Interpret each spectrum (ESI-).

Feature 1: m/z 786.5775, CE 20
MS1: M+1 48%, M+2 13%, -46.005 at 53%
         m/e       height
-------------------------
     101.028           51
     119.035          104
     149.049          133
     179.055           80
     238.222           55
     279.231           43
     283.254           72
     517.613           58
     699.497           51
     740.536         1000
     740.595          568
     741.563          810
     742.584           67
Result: Tentative composition C43H80NO11-. Some main peaks are unassigned, so the spectrum may be mixed. Eluted at 4.2 min.

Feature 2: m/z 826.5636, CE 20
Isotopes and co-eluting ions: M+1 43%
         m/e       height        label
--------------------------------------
     224.093           74 C11H14NO4-
     255.237           88
     279.236         1000
     280.243          228
     282.247           74
     486.276           43
     505.304           91
     766.564          191
     767.552          101 C44H80O8P- (loss of CHNO2)
     768.542          134
Result: Likely formula C44H80NO8P ([M+HCOO]-, ion C45H81NO10P-). Eluted at 4.2 min.

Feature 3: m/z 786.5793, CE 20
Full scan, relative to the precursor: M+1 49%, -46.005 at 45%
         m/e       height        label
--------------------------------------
     113.024          362    C5H5O3-
     119.852          211
     130.069          119
     255.235          184  C16H31O2-
     295.270          254
     437.263          141
     560.503          146 C36H66NO3-
     578.529         1000  C40H68NO-
     578.951          346
     700.457          222 C37H66NO11- (loss of C6H14)
     740.580          481
     741.571          249
     742.557          205
     742.601          195
Result: Tentative composition C43H80NO11-. A better scan would help confirm this. Eluted at 4.2 min.

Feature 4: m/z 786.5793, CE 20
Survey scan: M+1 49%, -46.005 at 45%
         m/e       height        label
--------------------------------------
     200.214          229
     278.256          614
     283.258          578
     352.281          361
     548.483          301
     560.520          385
     699.514          277
     728.529          349 C40H74NO10- (loss of C3H6O)
     740.553          410
     741.575         1000
Result: Tentative composition C43H80NO11-. A better scan would help confirm this. Eluted at 4.2 min.

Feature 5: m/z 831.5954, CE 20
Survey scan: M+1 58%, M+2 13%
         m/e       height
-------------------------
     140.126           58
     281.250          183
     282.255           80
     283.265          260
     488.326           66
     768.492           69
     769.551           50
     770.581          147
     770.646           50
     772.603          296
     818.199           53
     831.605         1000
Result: Tentative composition C45H85NO10P-. The selected precursor is its M+1 isotope peak. Eluted at 4.5 min.

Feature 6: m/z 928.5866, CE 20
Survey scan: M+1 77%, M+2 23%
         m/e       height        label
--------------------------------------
     100.931          249
     157.978           46
     158.977         1000     CH3O9-
     835.519           42 C44H74F3O11- (loss of C3H11NO2)
Result: Tentative composition C47H85F3NO13-. This ion alone may not settle the call. Eluted at 4.5 min.

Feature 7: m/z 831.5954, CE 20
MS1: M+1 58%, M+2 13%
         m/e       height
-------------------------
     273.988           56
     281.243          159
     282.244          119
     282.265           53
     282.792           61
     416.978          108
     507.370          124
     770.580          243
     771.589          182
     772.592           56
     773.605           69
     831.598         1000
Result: Ion formula C45H85NO10P-; adduct and structure open. The selected precursor is its M+1 isotope peak. Eluted at 4.5 min.

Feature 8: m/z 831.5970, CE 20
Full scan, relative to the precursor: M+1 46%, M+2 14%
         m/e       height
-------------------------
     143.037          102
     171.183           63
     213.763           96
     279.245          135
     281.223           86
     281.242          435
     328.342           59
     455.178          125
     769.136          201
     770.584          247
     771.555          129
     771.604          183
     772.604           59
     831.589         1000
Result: Ion formula C45H85NO10P-; adduct and structure open. The selected precursor is its M+1 isotope peak. Eluted at 4.5 min.

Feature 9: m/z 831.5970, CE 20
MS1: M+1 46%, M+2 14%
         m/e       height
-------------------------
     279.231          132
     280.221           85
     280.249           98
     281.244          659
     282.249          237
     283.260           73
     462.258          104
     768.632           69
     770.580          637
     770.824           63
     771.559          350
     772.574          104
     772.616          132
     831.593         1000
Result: Tentative composition C45H85NO10P-. The selected precursor is its M+1 isotope peak. Eluted at 4.6 min.

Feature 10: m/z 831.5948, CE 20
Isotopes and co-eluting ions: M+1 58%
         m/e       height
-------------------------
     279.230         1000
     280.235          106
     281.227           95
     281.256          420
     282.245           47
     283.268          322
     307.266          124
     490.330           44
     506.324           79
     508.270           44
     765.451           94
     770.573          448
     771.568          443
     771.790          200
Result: [M+HCOO]- of PC 36:2, C44H84NO8P. The selected precursor is its M+1 isotope peak. Eluted at 4.6 min.

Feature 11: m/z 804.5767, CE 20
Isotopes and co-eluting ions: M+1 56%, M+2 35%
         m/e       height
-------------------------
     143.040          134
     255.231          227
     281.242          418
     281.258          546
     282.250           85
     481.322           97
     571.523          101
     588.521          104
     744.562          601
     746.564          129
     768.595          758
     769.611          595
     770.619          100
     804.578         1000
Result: Tentative composition C43H83NO10P-. Eluted at 4.6 min.

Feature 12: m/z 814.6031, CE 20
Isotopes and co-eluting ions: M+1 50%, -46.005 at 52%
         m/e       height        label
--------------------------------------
     237.240          133
     279.228          615
     327.242          274
     415.208          363
     429.104          185
     449.275         1000  C22H41O9-
     476.163          304
     588.524          193 C34H70NO6-
     589.010          267
     768.576          683
     768.627          615
     769.577          707 C44H81O10- (loss of CH3NO)
     769.599          274
Result: Ion formula C45H84NO11-; adduct and structure open. A better scan would help confirm this. Eluted at 4.6 min.

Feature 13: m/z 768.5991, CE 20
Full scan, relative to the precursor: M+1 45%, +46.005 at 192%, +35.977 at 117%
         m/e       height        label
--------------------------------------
     101.022           84
     101.029          102
     179.054          100   C6H11O6-
     279.229          860
     280.234          245
     281.253          292
     281.284          117   C19H37O-
     283.265          576  C18H35O2-
     309.265          161
     381.307          102
     588.532          575 C38H70NO3-
     589.532          110   C42H69O-
     606.538          287
     768.595         1000 C44H82NO9- (precursor)
Result: Tentative composition C44H82NO9-. This ion alone may not settle the call. Eluted at 4.6 min.

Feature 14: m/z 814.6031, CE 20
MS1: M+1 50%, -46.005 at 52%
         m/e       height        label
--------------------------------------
     178.945          174
     269.245          159
     279.231          638  C18H31O2-
     311.304          362
     312.307          213
     588.534          338 C38H70NO3-
     606.525          280 C34H72NO7-
     727.536          217 C41H75O10- (loss of C4H9NO)
     766.557          140
     768.578          493
     768.701         1000
     769.589          232 C44H81O10- (loss of CH3NO)
Result: Ion formula C45H84NO11-; adduct and structure open. A better scan would help confirm this. Eluted at 4.6 min.

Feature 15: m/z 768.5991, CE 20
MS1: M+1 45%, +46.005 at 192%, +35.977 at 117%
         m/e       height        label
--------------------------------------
     101.019           49
     119.031           47
     279.231         1000  C18H31O2-
     280.232          113
     281.246          116  C18H33O2-
     283.265          352  C18H35O2-
     352.309           41
     508.339           45
     588.527           80
     606.551          104 C38H72NO4-
Result: Likely formula C44H83NO9 ([M-H]-, ion C44H82NO9-). A better scan would help confirm this. Eluted at 4.6 min.

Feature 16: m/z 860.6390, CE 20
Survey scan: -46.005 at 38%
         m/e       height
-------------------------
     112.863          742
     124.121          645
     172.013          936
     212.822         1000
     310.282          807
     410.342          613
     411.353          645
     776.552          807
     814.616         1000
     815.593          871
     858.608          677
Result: Tentative composition C47H91NO10P-. Eluted at 4.8 min.

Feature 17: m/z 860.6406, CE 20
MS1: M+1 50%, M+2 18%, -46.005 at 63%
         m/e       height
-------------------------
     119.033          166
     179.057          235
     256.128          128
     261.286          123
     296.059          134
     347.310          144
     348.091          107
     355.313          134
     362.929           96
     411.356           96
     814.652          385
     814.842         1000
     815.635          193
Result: Ion formula C47H90NO12-; adduct and structure open. A better scan would help confirm this. Some main peaks are unassigned, so the spectrum may be mixed. Eluted at 4.8 min.

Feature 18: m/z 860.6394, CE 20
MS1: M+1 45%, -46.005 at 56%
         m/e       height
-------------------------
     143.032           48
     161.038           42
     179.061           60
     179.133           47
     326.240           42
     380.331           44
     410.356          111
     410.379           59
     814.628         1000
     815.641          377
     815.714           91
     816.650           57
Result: Ion formula C47H90NO12-; adduct and structure open. A better scan would help confirm this. Eluted at 4.8 min.

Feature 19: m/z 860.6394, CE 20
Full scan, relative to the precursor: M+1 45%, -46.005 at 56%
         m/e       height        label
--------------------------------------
     101.026          347    C4H5O3-
     179.057         1000   C6H11O6-
     309.322          221
     369.323          211
     412.369          189
     522.870          189
     559.367          232 C26H55O12-
     690.116          337
     814.629          547
     815.622          200 C46H87O11- (loss of CH3NO)
Result: Ion formula C47H90NO12-; adduct and structure open. A better scan would help confirm this. Eluted at 4.8 min.

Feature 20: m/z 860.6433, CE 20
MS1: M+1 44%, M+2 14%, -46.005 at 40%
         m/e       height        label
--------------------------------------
     796.562          333
     798.597          322
     814.638         1000 C46H88NO10- (loss of CH2O2)
     814.707          690
     816.630          286
     816.682          607
Result: Ion formula C47H90NO12-; adduct and structure open. A better scan would help confirm this. Eluted at 4.8 min.

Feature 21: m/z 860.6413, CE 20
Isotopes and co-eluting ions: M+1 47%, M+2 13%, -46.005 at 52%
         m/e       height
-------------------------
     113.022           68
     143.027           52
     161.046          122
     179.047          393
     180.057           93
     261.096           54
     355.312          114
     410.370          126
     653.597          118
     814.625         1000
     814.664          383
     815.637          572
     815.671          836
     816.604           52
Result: Tentative composition C47H90NO12-. A better scan would help confirm this. Some main peaks are unassigned, so the spectrum may be mixed. Eluted at 4.8 min.

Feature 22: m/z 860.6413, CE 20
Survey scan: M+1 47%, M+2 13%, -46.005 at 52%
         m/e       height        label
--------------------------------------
     179.050          803    C13H7O-
     197.105          530
     355.323          364  C22H43O3-
     410.356          576
     411.403          364    C30H51-
     482.088          273
     652.593          364 C40H78NO5-
     798.565          500 C44H80NO11- (loss of C3H10O)
     814.611         1000 C45H84NO11- (loss of C2H6O)
     816.672          364
Result: Tentative composition C47H90NO12-. Eluted at 4.8 min.

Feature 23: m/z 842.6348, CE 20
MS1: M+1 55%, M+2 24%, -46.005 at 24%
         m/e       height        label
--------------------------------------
     152.992          272
     179.045          198
     279.232          396  C18H31O2-
     280.236          337
     309.323          218
     339.327         1000  C22H43O2-
     415.217          332
     433.239          386
     493.328          193
     616.575          262
     755.560          218 C43H79O10- (loss of C4H9NO)
     776.619          198 C43H86NO10- (loss of C4H2O)
     796.623          618 C46H86NO9- (loss of CH2O2)
     797.610          198 C46H85O10- (loss of CH3NO)
Result: Ion formula C47H88NO11-; adduct and structure open. A better scan would help confirm this. Eluted at 4.9 min.

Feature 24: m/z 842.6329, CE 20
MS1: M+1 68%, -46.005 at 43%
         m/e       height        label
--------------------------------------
     152.996          285
     279.339          188
     339.314          319
     339.335          371
     340.331          673
     348.401          161
     391.219         1000
     475.312          133
     475.336          155
     494.329          161 C24H48NO9-
     617.586          130  C41H77O3-
     755.576          181
     796.632          571 C46H86NO9- (loss of CH2O2)
     798.617          310 C45H84NO10- (loss of C2H4O)
Result: Ion formula C47H88NO11-; adduct and structure open. A better scan would help confirm this. Eluted at 5.0 min.

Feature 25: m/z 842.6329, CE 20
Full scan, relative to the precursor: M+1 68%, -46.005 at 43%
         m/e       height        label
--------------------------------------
     134.989           79
     325.980          102
     339.315          730
     426.384          140
     467.071          267
     476.313          197
     493.347           89
     616.575          457   C44H74N-
     619.589          171
     636.584           92
     755.543          349
     756.565          111 C42H78NO10- (loss of C5H10O)
     796.618         1000
     797.638          365
Result: Tentative composition C47H88NO11-. A better scan would help confirm this. Eluted at 5.0 min.

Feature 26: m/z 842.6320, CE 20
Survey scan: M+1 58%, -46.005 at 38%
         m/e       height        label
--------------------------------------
     101.023          320    C4H5O3-
     152.998          657
     251.925          278
     279.234          562  C18H31O2-
     339.316          414
     476.329          367
     616.553          515 C36H74NO6-
     755.546         1000
     756.576          426 C46H78NO7- (loss of CH10O4)
     757.549          219
     796.634          958 C46H86NO9- (loss of CH2O2)
     796.806          272
     797.653          668
     801.457          456
Result: Tentative composition C47H88NO11-. A better scan would help confirm this. Eluted at 5.0 min.

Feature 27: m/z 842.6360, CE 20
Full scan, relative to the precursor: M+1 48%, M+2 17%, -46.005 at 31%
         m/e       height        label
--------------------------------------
     152.997          229
     279.226          401
     280.241          147
     306.251          187
     339.321          156
     340.329          105
     415.227          100  C28H31O3-
     476.319          102 C24H46NO8-
     616.551          138 C36H74NO6-
     713.624          154  C43H85O7-
     755.583          252
     796.623         1000 C46H86NO9- (loss of CH2O2)
     797.632          430
     798.105          118
Result: Tentative composition C47H88NO11-. Eluted at 5.0 min.

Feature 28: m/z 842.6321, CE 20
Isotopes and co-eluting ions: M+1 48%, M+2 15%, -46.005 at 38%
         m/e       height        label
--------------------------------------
     161.043           57
     339.328           96  C22H43O2-
     340.332           58
     475.310           59
     616.575          148   C44H74N-
     634.582           66 C40H76NO4-
     635.576           62  C44H75O2-
     637.756           96
     796.615         1000
     796.738          123
     796.840           70
     797.631          505
     798.618           73 C45H84NO10- (loss of C2H4O)
     799.626           73 C46H87O10- (loss of HNCO)
Result: Tentative composition C47H88NO11-. A better scan would help confirm this. Eluted at 5.0 min.

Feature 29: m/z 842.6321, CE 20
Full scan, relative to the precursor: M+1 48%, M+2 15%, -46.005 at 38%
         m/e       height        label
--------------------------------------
     205.968          185
     255.234          240  C16H31O2-
     279.233          364  C18H31O2-
     339.324          167  C22H43O2-
     340.339          211
     438.388          334
     475.326          175  C25H47O8-
     493.325          153
     618.556          185
     635.593          135  C41H79O4-
     754.510          382
     755.570         1000 C43H79O10- (loss of C4H9NO)
     784.555          240 C43H78NO11- (loss of C4H10)
     796.647          280
Result: Ion formula C47H88NO11-; adduct and structure open. A better scan would help confirm this. Eluted at 5.0 min.

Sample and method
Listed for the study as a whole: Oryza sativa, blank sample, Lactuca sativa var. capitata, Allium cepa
MS platform: Waters Xevo G2 Q-Tof
Run details: tissue: rhizome; organism: Zingiber officinale
Data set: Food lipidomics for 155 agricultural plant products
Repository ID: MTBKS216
